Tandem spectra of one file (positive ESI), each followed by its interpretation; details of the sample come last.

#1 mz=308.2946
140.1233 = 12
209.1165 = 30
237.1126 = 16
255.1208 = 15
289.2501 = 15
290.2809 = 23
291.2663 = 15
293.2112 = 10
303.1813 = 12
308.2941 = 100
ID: No formula scored well. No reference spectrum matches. It comes off at 532 s.

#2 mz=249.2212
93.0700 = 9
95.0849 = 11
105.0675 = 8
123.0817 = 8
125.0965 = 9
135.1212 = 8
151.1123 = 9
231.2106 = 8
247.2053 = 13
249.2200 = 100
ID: The ion is C17H29O+. It comes off at 539 s.

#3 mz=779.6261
109.1001 = 5 C8H13+
183.0702 = 5
184.0726 = 100 C5H15NO4P+
185.0757 = 10
337.1158 = 5
339.2571 = 5
591.5734 = 6 C39H75O3+
592.5728 = 8
660.3931 = 5
779.6240 = 46 precursor
ID: Best ion formula, uncertain: C42H88N2O8P+. This scan alone may not settle the call. Estimated probability 0.77. It comes off at 542 s.

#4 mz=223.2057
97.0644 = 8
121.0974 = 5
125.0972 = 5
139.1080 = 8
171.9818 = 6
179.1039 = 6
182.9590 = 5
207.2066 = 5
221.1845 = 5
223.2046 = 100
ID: The ion is C15H27O+. It comes off at 553 s.

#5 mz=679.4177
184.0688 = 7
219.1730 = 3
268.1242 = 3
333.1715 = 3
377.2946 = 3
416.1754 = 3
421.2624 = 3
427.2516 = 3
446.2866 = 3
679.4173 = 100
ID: Best ion formula, uncertain: C39H60NaO8+. This ion alone may not settle the call. It comes off at 553 s.

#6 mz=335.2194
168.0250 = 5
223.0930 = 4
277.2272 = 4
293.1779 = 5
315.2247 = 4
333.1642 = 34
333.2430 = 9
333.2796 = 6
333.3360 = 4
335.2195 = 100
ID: Best ion formula, uncertain: C18H32NaO4+. This ion alone may not settle the call. It comes off at 559 s.

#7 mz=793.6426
168.0787 = 8 C5H15NO3P+
184.0732 = 100 C5H15NO4P+
185.0760 = 10
311.2913 = 7
333.1631 = 7
482.3288 = 8 C23H49NO7P+
483.3162 = 9
504.3260 = 10
776.5042 = 7
793.6401 = 43 precursor
ID: Best ion formula, uncertain: C43H90N2O8P+. Estimated probability 0.77. It comes off at 564 s.

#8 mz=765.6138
157.1421 = 8
184.0740 = 100 C5H15NO4P+
319.1596 = 9
453.2921 = 11
519.2581 = 11
749.2971 = 9
763.4793 = 9
763.5247 = 11
763.6245 = 15
765.6080 = 23 precursor
ID: Probably PC 33:0, C41H82NO8P, as [M+NH4]+. Estimated probability 0.74. It comes off at 565 s.

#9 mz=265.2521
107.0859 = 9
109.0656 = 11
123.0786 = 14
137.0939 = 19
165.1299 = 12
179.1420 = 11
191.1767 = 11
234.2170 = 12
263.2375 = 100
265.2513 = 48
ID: Best ion formula, uncertain: C18H33O+. It comes off at 567 s.

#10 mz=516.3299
174.1244 = 6 C10H17NNa+
202.1242 = 14 C13H16NO+
203.1301 = 6
248.1295 = 15 C14H18NO3+
249.1316 = 9
261.1125 = 8 C15H17O4+
344.1813 = 9 C18H27NNaO4+
456.3125 = 10
514.3754 = 6
516.3276 = 100 precursor
ID: C28H47NNaO6+; most likely C28H47NO6 as [M+Na]+. No structure assigned. This scan alone may not settle the call. Estimated probability 0.84. It comes off at 570 s.

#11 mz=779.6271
125.0004 = 3
184.0741 = 100 C5H15NO4P+
185.0742 = 8
591.5685 = 3
779.6293 = 24 precursor
ID: Best ion formula, uncertain: C42H88N2O8P+. This scan alone may not settle the call. Estimated probability 0.71. It comes off at 573 s.

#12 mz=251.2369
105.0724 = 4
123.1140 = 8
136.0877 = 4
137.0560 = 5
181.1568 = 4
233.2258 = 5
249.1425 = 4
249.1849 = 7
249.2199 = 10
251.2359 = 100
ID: Best ion formula, uncertain: C17H31O+. It comes off at 578 s.

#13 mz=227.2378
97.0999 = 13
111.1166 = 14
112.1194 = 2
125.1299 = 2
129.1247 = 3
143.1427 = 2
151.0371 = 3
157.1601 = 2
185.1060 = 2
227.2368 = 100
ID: Best ion formula, uncertain: C15H31O+. This scan alone may not settle the call. It comes off at 582 s.

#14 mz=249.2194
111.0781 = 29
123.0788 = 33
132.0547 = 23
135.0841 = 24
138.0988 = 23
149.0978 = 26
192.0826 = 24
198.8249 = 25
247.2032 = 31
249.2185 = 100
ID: Best ion formula, uncertain: C15H30NaO+. This ion alone may not settle the call. It comes off at 583 s.

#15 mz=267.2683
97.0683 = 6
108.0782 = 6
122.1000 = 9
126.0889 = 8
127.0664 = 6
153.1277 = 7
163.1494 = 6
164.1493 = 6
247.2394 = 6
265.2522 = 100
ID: The ion is C18H35O+. It comes off at 594 s.

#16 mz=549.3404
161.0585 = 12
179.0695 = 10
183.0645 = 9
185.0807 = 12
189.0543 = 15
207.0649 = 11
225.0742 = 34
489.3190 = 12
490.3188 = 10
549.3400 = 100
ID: Neutral losses: C2H4O2 to 489.3190. No formula scored well. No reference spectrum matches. It comes off at 604 s.

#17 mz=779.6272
124.9972 = 4
184.0730 = 100 C5H15NO4P+
185.0785 = 11
591.5696 = 4 C39H75O3+
592.5667 = 3
779.6254 = 47 precursor
ID: Best ion formula, uncertain: C42H88N2O8P+. This scan alone may not settle the call. Estimated probability 0.62. It comes off at 604 s.

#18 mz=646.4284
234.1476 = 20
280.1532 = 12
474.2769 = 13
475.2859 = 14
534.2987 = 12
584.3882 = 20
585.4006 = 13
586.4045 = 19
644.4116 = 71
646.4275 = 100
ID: Best ion formula, uncertain: C35H61NNaO8+. This scan alone may not settle the call. It comes off at 612 s.

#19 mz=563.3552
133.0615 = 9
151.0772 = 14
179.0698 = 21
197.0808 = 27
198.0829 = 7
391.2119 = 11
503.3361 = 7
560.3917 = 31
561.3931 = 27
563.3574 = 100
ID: Best ion formula, uncertain: C30H52NaO8+. It comes off at 615 s.

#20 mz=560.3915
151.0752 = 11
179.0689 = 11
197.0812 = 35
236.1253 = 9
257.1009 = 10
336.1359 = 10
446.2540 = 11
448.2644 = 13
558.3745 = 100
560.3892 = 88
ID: Best ion formula, uncertain: C31H55NNaO6+. This scan alone may not settle the call. It comes off at 616 s.

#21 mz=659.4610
223.1434 = 10
269.1510 = 14
292.1552 = 7 C16H22NO4+
333.1354 = 7
353.2075 = 10
381.2741 = 10
547.3407 = 12 C28H48N2NaO7+
599.4395 = 10 C34H60N2NaO5+ (C2H4O2 lost)
641.4563 = 7 C36H62N2NaO6+ (H2O lost)
659.4561 = 100 precursor
ID: C36H64N2NaO7+; most likely C36H64N2O7 as [M+Na]+. No structure assigned. This scan alone may not settle the call. Estimated probability 0.85. It comes off at 625 s.

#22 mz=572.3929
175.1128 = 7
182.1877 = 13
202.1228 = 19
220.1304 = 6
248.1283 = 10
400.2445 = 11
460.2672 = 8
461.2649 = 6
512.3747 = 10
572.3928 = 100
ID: Neutral losses: C2H4O2 to 512.3747. No formula scored well. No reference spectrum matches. It comes off at 628 s.

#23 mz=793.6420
125.0005 = 4
149.0232 = 17 C8H5O3+
167.0308 = 4
184.0733 = 100 C5H15NO4P+
185.0759 = 5
261.1470 = 5
391.2806 = 7
790.6497 = 4
791.6202 = 5
793.6433 = 41 precursor
ID: C43H90N2O8P+; most likely C43H86NO8P as [M+NH4]+. No structure assigned. Likely class: Glycerophospholipids. Estimated probability 0.84. It comes off at 628 s.

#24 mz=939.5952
219.1720 = 2 C13H24NaO+
415.1757 = 3
416.1763 = 3
471.2378 = 1
472.2387 = 2
527.3027 = 2
750.4218 = 2
935.6433 = 3
936.6454 = 2
939.5953 = 100 precursor
ID: C56H84NaO10+; most likely C56H84O10 as [M+Na]+. No structure assigned. Estimated probability 0.81. It comes off at 646 s.
Ranked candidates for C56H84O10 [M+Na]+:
CC(C)(C)c1cc(CCC(=O)OCC(CO)(COC(=O)CCc2cc(C(C)(C)C)c(O)c(C(C)(C)C)c2)COC(=O)CCc2cc(C(C)(C)C)c(O)c(C(C)(C)C)c2)cc(C(C)(C)C)c1O: 43%
COCC(COC(=O)CCc1cc(C(C)C)c(O)c(C(C)(C)C)c1)(COC(=O)CCc1cc(C(C)(C)C)c(O)c(C(C)(C)C)c1)COC(=O)CCc1cc(C(C)(C)C)c(O)c(C(C)(C)C)c1: 8%
none of these: 49%

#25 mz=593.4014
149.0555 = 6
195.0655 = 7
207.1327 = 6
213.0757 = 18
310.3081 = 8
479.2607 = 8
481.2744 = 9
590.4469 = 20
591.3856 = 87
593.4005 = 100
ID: Best ion formula, uncertain: C32H58NaO8+. It comes off at 646 s.

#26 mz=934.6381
219.1725 = 20
415.1741 = 100 C23H27O7+
471.2383 = 67 C27H35O7+
472.2384 = 24
527.2994 = 63 C31H43O7+
528.3033 = 31
563.2261 = 22
749.4208 = 30
750.4259 = 20 C43H60NO10+
934.6382 = 90 precursor
ID: Tentatively CC(C)(C)c1cc(CCC(=O)OCC(CO)(COC(=O)CCc2cc(C(C)(C)C)c(O)c(C(C)(C)C)c2)COC(=O)CCc2cc(C(C)(C)C)c(O)c(C(C)(C)C)c2)cc(C(C)(C)C)c1O or a related isomer (C56H84O10, [M+NH4]+). This ion alone may not settle the call. Estimated probability 0.51. It comes off at 647 s.

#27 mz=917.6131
415.1747 = 74 C23H27O7+
416.1787 = 23
471.2379 = 61 C27H35O7+
527.2998 = 77 C31H43O7+
528.3015 = 29
693.3624 = 40 C40H53O10+
731.4122 = 16 C44H59O9+
749.4257 = 100 C44H61O10+
750.4289 = 34
805.4877 = 17 C48H69O10+
ID: Tentatively CC(C)(C)c1cc(CCC(=O)OCC(CO)(COC(=O)CCc2cc(C(C)(C)C)c(O)c(C(C)(C)C)c2)COC(=O)CCc2cc(C(C)(C)C)c(O)c(C(C)(C)C)c2)cc(C(C)(C)C)c1O (C56H84O10, [M+H]+). Estimated probability 0.66. It comes off at 648 s.
Ranked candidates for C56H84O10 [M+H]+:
CC(C)(C)c1cc(CCC(=O)OCC(CO)(COC(=O)CCc2cc(C(C)(C)C)c(O)c(C(C)(C)C)c2)COC(=O)CCc2cc(C(C)(C)C)c(O)c(C(C)(C)C)c2)cc(C(C)(C)C)c1O: 66%
none of these: 34%

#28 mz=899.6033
203.1445 = 4
219.1749 = 100 C15H23O+
220.1776 = 16
261.1850 = 3
681.4312 = 4
899.6021 = 68 precursor
ID: Best ion formula, uncertain: C56H83O9+. Estimated probability 0.67. It comes off at 648 s.
Ranked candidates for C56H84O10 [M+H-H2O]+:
CC(C)(C)c1cc(CCC(=O)OCC(CO)(COC(=O)CCc2cc(C(C)(C)C)c(O)c(C(C)(C)C)c2)COC(=O)CCc2cc(C(C)(C)C)c(O)c(C(C)(C)C)c2)cc(C(C)(C)C)c1O: 32%
none of these: 68%

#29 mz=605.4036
179.0704 = 7 C10H11O3+
207.0657 = 4 C11H11O4+
225.0772 = 18 C11H13O5+
321.1311 = 4 C15H22NaO6+
381.1516 = 7 C17H26NaO8+
433.2575 = 5 C23H38NaO6+
493.2776 = 19 C25H42NaO8+
494.2796 = 6
545.3813 = 6 C31H54NaO6+ (C2H4O2 lost)
605.4027 = 100 precursor
ID: C33H58NaO8+; most likely C33H58O8 as [M+Na]+. No structure assigned. Estimated probability 0.78. It comes off at 654 s.

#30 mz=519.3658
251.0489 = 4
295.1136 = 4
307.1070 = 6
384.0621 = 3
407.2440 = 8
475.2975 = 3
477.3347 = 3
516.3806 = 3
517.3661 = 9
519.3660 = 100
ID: Best ion formula, uncertain: C29H52NaO6+. This ion alone may not settle the call. It comes off at 663 s.

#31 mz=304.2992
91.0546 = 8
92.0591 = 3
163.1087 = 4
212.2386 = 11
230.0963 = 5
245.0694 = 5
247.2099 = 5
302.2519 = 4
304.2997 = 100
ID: The ion is C21H38N+. It comes off at 666 s.

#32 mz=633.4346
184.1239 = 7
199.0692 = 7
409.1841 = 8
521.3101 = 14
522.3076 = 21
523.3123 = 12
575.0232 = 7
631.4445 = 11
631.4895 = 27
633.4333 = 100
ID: Best ion formula, uncertain: C35H62NaO8+. This scan alone may not settle the call. It comes off at 682 s.

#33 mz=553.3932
263.1978 = 1 C15H28NaO2+
313.1813 = 14
314.1867 = 2
315.1789 = 1
550.6282 = 1
551.6328 = 1
553.3916 = 100 precursor
ID: C30H58NaO5S+; most likely C30H58O5S as [M+Na]+. No structure assigned. Estimated probability 0.71. It comes off at 691 s.
Ranked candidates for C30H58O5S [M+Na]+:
Didodecyl 3,3'-sulphinylbispropionate, CCCCCCCCCCCCOC(=O)CC[S+]([O-])CCC(=O)OCCCCCCCCCCCC: 37%
none of these: 63%

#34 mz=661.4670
207.0661 = 6 C11H11O4+
225.0768 = 16 C11H13O5+
377.1931 = 5 C19H30NaO6+
437.2145 = 7 C21H34NaO8+
489.3192 = 6 C27H46NaO6+
549.3398 = 14 C29H50NaO8+
550.3417 = 5
601.4448 = 6 C35H62NaO6+ (C2H4O2 lost)
658.4973 = 6
661.4658 = 100 precursor
ID: Best ion formula, uncertain: C37H66NaO8+. Estimated probability 0.57. It comes off at 706 s.

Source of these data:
Source: Tunicata
Mass spectrometer: Bruker Maxis qTOF
Preparation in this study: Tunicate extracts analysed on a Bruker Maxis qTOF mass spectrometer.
Material: tunicate extract
Method: Bruker Maxis qTOF
Setting: South Africa marine collection
Data set: South African Tunicate Collection
Keywords: Tunicates
